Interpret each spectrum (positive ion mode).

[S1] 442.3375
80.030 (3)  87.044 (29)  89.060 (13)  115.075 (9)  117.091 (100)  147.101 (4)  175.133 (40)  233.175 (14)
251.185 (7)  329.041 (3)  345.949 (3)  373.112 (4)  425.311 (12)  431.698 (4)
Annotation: Likely PPG (7), CC(O)COC(C)COC(C)COC(C)COC(C)COC(C)COC(C)CO (C21H44O8, [M+NH4]+). RT = 7.0 min.
Candidates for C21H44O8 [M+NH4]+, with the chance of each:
- PPG (7), CC(O)COC(C)COC(C)COC(C)COC(C)COC(C)COC(C)CO (0.73)
- CC(O)COCC(C)OCC(C)OCC(C)OCC(C)OCC(C)OCC(C)O (0.04)
- other (0.23)
Annotated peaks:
- m/z 425.311 C21H45O8+ (loss of NH3)
- m/z 251.185 C12H27O5+
- m/z 233.175 C12H25O4+
- m/z 175.133 C9H19O3+
- m/z 147.101 C7H15O3+
- m/z 117.091 C6H13O2+
- m/z 115.075 C6H11O2+
- m/z 89.060 C4H9O2+
- m/z 87.044 C4H7O2+

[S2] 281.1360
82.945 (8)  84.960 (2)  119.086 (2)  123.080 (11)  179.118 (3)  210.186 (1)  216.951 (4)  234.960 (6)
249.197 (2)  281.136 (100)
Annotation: Fragments with one fitting formula: 123.080 C8H11O+, 119.086 C9H11+. RT = 7.1 min

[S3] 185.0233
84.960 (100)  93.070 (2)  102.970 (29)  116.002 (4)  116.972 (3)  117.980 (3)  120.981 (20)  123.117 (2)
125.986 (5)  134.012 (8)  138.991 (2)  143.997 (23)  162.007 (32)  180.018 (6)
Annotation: Likely calcium adduct ion: CaC5H9N2O3+. RT = 7.2 min

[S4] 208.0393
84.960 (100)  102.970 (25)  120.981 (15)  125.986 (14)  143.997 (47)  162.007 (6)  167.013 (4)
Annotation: Likely calcium adduct ion: CaC7H10N3O2+. RT = 7.4 min

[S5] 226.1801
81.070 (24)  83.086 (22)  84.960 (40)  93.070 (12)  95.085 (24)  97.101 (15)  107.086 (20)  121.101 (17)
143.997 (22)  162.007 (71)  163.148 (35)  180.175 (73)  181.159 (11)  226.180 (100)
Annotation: Ion formula probably C13H24NO2+. RT = 7.4 min.
Annotated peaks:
- m/z 226.180 precursor
- m/z 181.159 C12H21O+ (loss of CH3NO)
- m/z 180.175 C12H22N+ (loss of CH2O2)
- m/z 163.148 C12H19+ (loss of CH5NO2)
- m/z 121.101 C9H13+
- m/z 107.086 C8H11+
- m/z 97.101 C7H13+
- m/z 95.085 C7H11+
- m/z 93.070 C7H9+
- m/z 83.086 C6H11+
- m/z 81.070 C6H9+

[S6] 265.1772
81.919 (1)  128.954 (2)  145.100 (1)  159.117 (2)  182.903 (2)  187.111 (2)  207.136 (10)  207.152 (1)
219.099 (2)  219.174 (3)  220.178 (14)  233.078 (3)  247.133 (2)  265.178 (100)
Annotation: Ion formula probably C14H26NaO3+. A better scan would help confirm this. RT = 7.4 min

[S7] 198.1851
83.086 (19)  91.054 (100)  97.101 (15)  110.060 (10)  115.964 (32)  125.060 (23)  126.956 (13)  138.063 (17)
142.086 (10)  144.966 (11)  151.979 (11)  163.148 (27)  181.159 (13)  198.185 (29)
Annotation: Ion formula C12H24NO+; adduct and structure open. A better scan would help confirm this. RT = 7.4 min.
Annotated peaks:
- m/z 198.185 precursor
- m/z 181.159 C12H21O+ (loss of NH3)
- m/z 163.148 C12H19+ (loss of H2O + NH3)
- m/z 97.101 C7H13+
- m/z 91.054 C7H7+
- m/z 83.086 C6H11+

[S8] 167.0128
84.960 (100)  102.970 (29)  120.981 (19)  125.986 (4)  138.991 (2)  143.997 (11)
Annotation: Likely inorganic or metal-containing ion. RT = 7.4 min

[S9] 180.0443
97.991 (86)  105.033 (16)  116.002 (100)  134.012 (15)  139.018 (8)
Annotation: Likely calcium adduct ion: CaC6H10N3O+. RT = 7.5 min

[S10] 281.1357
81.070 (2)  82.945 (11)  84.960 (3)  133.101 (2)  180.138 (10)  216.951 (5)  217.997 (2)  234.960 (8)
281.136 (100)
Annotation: Ion formula C13H22NaO5+; adduct and structure open. This ion alone may not settle the call. RT = 7.6 min

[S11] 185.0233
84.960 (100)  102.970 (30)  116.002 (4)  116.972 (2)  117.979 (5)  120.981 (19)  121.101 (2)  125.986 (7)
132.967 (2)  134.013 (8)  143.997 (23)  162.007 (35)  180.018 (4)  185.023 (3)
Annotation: Likely calcium adduct ion: CaC5H9N2O3+. RT = 7.7 min

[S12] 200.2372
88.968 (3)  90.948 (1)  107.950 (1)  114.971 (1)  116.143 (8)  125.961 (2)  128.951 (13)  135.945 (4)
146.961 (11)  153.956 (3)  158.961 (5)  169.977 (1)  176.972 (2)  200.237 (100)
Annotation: Ion formula probably C13H30N+. The call may need more than this one scan. RT = 7.8 min

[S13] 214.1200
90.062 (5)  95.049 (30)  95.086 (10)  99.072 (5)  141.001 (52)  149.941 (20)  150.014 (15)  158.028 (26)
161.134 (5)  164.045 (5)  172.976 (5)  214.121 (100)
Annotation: Ion formula C12H17NNaO+; adduct and structure open. This ion alone may not settle the call. RT = 7.8 min

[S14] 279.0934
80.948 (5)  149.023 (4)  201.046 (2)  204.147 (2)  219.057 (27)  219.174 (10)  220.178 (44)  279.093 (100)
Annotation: Ion formula probably C18H16OP+. A better scan would help confirm this. RT = 8.0 min

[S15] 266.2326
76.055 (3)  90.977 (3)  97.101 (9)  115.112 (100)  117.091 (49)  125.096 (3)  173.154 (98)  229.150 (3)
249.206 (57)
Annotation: Likely Tri(propylene glycol) butyl ether, CCCCOCC(C)OCC(C)OCC(C)O (C13H28O4, [M+NH4]+). RT = 8.1 min.
Candidates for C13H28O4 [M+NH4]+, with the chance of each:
- Tri(propylene glycol) butyl ether, CCCCOCC(C)OCC(C)OCC(C)O (0.71)
- 3-[3-(3-butoxypropoxy)propoxy]propan-1-ol, CCCCOCCCOCCCOCCCO (0.08)
- other (0.21)
Annotated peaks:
- m/z 249.206 C13H29O4+ (loss of NH3)
- m/z 173.154 C10H21O2+ (loss of C3H11NO2)
- m/z 117.091 C6H13O2+
- m/z 115.112 C7H15O+
- m/z 97.101 C7H13+

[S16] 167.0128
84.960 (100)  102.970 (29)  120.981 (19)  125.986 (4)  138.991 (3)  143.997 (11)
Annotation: Likely inorganic or metal-containing ion. RT = 8.1 min

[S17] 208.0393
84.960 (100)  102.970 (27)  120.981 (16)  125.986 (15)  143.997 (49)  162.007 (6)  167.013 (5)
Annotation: Likely calcium adduct ion: CaC7H10N3O2+. RT = 8.1 min

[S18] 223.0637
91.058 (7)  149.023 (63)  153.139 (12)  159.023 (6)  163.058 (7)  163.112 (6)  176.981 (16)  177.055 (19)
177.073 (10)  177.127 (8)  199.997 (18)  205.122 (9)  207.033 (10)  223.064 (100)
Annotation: Ion formula probably C9H19S3+. A better scan would help confirm this. RT = 8.1 min

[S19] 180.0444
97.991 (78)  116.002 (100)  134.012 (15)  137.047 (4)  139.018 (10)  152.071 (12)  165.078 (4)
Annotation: Likely calcium adduct ion: CaC6H10N3O+. RT = 8.2 min

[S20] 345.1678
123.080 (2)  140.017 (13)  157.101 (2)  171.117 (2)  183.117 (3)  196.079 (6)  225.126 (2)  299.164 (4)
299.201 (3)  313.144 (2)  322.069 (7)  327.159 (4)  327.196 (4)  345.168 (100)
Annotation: Ion formula C20H25O5+; adduct and structure open. A better scan would help confirm this. RT = 8.4 min.
Annotated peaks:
- m/z 345.168 precursor
- m/z 327.159 C20H23O4+ (loss of H2O)
- m/z 313.144 C19H21O4+ (loss of CH4O)
- m/z 299.164 C19H23O3+ (loss of CH2O2)
- m/z 183.117 C14H15+
- m/z 171.117 C13H15+
- m/z 157.101 C12H13+
- m/z 123.080 C8H11O+

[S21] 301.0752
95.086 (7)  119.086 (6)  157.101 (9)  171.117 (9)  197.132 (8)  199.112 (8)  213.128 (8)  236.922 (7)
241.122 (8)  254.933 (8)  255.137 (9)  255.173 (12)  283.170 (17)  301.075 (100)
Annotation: Ion formula probably C14H13N4O2S+. A better scan would help confirm this. RT = 8.4 min

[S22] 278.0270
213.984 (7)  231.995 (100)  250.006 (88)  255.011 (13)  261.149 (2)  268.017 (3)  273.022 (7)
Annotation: Likely metal adduct ion. RT = 8.5 min

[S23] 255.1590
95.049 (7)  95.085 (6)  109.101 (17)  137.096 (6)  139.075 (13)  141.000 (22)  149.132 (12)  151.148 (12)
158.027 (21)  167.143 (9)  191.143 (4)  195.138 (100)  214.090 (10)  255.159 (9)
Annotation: C14H23O4+; most likely C14H22O4 as [M+H]+. No structure assigned. RT = 8.5 min.
Annotated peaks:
- m/z 255.159 precursor
- m/z 195.138 C12H19O2+ (loss of C2H4O2)
- m/z 191.143 C13H19O+ (loss of CH2O2 + H2O)
- m/z 167.143 C11H19O+ (loss of C3H4O3)
- m/z 151.148 C11H19+
- m/z 149.132 C11H17+
- m/z 139.075 C8H11O2+
- m/z 137.096 C9H13O+
- m/z 109.101 C8H13+
- m/z 95.085 C7H11+
- m/z 95.049 C6H7O+

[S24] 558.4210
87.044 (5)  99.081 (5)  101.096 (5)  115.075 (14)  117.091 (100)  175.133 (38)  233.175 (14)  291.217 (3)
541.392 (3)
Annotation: [M+NH4]+ of C27H56O10; best candidate, uncertain: PPG (9), CC(O)COC(C)COC(C)COC(C)COC(C)COC(C)COC(C)COC(C)COC(C)CO. Class: Organooxygen compounds. RT = 8.5 min.
Candidates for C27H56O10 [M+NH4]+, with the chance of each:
- PPG (9), CC(O)COC(C)COC(C)COC(C)COC(C)COC(C)COC(C)COC(C)COC(C)CO (0.67)
- other (0.33)
Annotated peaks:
- m/z 233.175 C12H25O4+
- m/z 175.133 C9H19O3+
- m/z 117.091 C6H13O2+
- m/z 115.075 C6H11O2+
- m/z 101.096 C6H13O+
- m/z 99.081 C6H11O+
- m/z 87.044 C4H7O2+

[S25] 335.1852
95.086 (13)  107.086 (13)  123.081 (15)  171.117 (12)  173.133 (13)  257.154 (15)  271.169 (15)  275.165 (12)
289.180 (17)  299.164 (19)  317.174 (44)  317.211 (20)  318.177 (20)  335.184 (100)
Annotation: C19H27O5+; most likely C19H26O5 as [M+H]+. No structure assigned. RT = 8.5 min.
Annotated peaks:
- m/z 335.184 precursor
- m/z 317.174 C19H25O4+ (loss of H2O)
- m/z 299.164 C19H23O3+ (loss of 2 H2O)
- m/z 289.180 C18H25O3+ (loss of CH2O2)
- m/z 275.165 C17H23O3+ (loss of C2H4O2)
- m/z 271.169 C18H23O2+ (loss of CH2O2 + H2O)
- m/z 257.154 C17H21O2+ (loss of C2H6O3)
- m/z 173.133 C13H17+
- m/z 171.117 C13H15+
- m/z 123.081 C8H11O+
- m/z 107.086 C8H11+
- m/z 95.086 C7H11+

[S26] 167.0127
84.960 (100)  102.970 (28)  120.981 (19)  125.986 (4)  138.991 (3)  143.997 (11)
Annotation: Likely inorganic or metal-containing ion. RT = 8.5 min

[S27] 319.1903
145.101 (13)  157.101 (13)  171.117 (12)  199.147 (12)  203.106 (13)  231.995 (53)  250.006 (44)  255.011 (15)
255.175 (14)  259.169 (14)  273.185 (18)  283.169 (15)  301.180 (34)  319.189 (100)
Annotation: Ion formula C19H27O4+; adduct and structure open. RT = 8.5 min.
Annotated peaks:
- m/z 319.189 precursor
- m/z 301.180 C19H25O3+ (loss of H2O)
- m/z 283.169 C19H23O2+ (loss of 2 H2O)
- m/z 273.185 C18H25O2+ (loss of CH2O2)
- m/z 259.169 C17H23O2+ (loss of C2H4O2)
- m/z 255.175 C18H23O+ (loss of CH2O2 + H2O)
- m/z 203.106 C13H15O2+
- m/z 199.147 C15H19+
- m/z 171.117 C13H15+
- m/z 157.101 C12H13+
- m/z 145.101 C11H13+

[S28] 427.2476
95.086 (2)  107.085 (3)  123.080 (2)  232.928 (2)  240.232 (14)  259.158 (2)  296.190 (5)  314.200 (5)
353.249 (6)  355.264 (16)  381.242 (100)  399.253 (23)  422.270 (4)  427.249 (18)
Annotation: Neutral losses: CO to 399.253, CH2O2 to 381.242. RT = 8.6 min

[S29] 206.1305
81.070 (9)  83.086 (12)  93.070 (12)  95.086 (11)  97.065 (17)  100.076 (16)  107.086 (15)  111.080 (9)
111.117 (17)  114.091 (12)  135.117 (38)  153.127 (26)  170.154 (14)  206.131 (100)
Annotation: Ion formula probably C10H21ClNO+. RT = 8.6 min.
Annotated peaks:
- m/z 206.131 precursor
- m/z 170.154 C10H20NO+ (loss of HCl)
- m/z 114.091 C6H12NO+ (loss of C4H9Cl)
- m/z 111.117 C8H15+ (loss of C2H6ClNO)
- m/z 111.080 C7H11O+ (loss of C3H10ClN)
- m/z 107.086 C8H11+ (loss of C2H10ClNO)
- m/z 100.076 C5H10NO+
- m/z 97.065 C6H9O+
- m/z 95.086 C7H11+
- m/z 93.070 C7H9+
- m/z 83.086 C6H11+
- m/z 81.070 C6H9+

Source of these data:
Source given for the study: environmental samples
Instrument: Q Exactive
Material: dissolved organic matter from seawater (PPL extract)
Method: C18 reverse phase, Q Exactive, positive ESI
Extract: solid phase extraction (PPL), methanol
Study: Lab ETNP 2017 and 2018
